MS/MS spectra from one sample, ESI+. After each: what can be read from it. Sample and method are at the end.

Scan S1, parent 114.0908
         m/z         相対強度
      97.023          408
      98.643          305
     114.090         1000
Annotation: Ion formula C6H12NO+; adduct and structure open. A better scan would help confirm this. tR 61 s.

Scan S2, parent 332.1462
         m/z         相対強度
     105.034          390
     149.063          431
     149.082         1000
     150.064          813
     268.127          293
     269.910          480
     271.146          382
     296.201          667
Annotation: Tentative composition C18H22NO5+. A better scan would help confirm this. Much of the strong signal is not assigned to this ion. tR 61 s.

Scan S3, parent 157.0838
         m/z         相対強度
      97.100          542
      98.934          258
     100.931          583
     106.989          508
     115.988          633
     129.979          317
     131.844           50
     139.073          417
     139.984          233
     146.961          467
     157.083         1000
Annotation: Tentative composition C6H14NaO3+. This ion alone may not settle the call. Much of the strong signal is not assigned to this ion. tR 62 s.

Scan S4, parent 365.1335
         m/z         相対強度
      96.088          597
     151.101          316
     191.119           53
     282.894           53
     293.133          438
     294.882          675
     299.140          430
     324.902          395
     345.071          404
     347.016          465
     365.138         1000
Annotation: Tentative composition C20H22NaO5+. This ion alone may not settle the call. Much of the strong signal is not assigned to this ion. tR 69 s.

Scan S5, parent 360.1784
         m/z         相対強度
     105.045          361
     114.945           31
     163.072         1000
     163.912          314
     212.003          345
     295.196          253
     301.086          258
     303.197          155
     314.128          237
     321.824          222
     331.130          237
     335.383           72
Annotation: Tentative composition C20H26NO5+. A better scan would help confirm this. Much of the strong signal is not assigned to this ion. tR 71 s.

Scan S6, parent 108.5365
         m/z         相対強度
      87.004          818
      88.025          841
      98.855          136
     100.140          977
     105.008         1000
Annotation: Likely inorganic or metal-containing ion. A better scan would help confirm this. tR 71 s.

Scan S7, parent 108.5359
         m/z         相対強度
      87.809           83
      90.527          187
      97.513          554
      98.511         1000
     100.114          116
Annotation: Likely inorganic or metal-containing ion. A better scan would help confirm this. tR 74 s.

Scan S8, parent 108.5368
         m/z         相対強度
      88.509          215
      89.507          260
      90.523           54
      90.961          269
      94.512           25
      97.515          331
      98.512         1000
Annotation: Likely inorganic or metal-containing ion. A better scan would help confirm this. tR 77 s.

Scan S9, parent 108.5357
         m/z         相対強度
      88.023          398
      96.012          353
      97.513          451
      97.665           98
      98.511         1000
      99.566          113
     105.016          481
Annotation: Likely inorganic or metal-containing ion. A better scan would help confirm this. tR 80 s.

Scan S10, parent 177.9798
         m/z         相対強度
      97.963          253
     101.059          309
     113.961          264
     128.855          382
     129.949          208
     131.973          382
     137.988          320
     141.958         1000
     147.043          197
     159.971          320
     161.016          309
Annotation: Tentative composition C4H4NO5S+. This ion alone may not settle the call. tR 81 s.

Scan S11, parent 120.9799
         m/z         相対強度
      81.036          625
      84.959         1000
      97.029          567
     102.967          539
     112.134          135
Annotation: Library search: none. No formula scored well. Precursor loses 2 H2O to 84.959. tR 82 s.

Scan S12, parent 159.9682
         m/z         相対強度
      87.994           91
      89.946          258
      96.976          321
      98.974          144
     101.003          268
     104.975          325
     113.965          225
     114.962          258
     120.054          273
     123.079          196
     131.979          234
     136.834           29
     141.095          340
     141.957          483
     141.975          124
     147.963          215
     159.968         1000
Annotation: Likely inorganic or metal-containing ion. A better scan would help confirm this. tR 88 s.

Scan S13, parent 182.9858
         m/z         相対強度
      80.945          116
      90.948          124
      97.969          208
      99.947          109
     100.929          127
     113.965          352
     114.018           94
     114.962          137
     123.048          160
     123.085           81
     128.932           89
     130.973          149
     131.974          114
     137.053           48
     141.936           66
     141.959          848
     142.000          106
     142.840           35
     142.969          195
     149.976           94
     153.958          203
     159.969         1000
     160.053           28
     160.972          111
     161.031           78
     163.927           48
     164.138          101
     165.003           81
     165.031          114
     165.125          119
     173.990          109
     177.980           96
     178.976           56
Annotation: Likely inorganic or metal-containing ion. A better scan would help confirm this. tR 90 s.

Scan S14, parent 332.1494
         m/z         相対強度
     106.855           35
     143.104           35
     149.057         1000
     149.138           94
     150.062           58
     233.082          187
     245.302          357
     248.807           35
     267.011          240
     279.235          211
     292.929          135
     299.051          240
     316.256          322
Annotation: Tentative composition C18H22NO5+. A better scan would help confirm this. Much of the strong signal is not assigned to this ion. tR 97 s.

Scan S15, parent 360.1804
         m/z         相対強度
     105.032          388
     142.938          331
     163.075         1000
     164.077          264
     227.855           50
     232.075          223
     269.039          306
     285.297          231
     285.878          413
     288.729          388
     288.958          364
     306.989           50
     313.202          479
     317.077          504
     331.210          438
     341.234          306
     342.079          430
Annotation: Tentative composition C20H26NO5+. A better scan would help confirm this. Much of the strong signal is not assigned to this ion. tR 97 s.

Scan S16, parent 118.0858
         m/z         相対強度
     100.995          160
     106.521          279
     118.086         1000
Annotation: Tentative composition C5H12NO2+. A better scan would help confirm this. tR 99 s.

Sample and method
Mass spectrometer: maXis
Study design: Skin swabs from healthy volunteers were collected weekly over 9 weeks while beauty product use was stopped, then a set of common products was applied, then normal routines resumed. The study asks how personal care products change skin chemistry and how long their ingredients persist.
Run type: blank
Method: C18 positive ESI, maXis Q-TOF
Project: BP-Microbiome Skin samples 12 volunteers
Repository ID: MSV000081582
